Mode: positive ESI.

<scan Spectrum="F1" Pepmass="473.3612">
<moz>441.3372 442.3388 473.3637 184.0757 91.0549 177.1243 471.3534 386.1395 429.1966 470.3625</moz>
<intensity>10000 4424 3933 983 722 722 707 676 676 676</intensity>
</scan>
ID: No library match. No confident formula. Losses from the precursor: CH4O to 441.3372. By mass alone: 91.0549 C7H7+. Observed at 747 s.

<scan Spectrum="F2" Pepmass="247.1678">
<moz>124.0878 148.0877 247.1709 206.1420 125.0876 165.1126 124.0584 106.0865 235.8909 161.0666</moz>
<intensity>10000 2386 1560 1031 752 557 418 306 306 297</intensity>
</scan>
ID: Composition C12H19N6+; not identified further. This scan alone may not settle the call. Estimated probability 0.91. Observed at 747 s.
Fragment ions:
  m/z 206.1420 C10H16N5+ (loss of C2H3N)
  m/z 148.0877 C8H10N3+ (loss of C4H9N3)
  m/z 124.0878 C6H10N3+

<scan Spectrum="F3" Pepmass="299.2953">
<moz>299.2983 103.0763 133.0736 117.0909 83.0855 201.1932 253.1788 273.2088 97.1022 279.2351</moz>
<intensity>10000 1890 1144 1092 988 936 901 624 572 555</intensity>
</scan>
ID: Ion C19H39O2+, likely [M+H]+ of C19H38O2; structure open. Observed at 748 s.

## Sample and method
Organism: Homo sapiens
Acquired on: maXis 4G
Preparation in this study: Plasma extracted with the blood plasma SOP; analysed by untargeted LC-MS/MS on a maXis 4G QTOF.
Clinical group: healthy
Material: blood plasma
Title: Nobel twin study blood plasma
Tags: blood, serum, twins, NAFLD, Cirrhosis
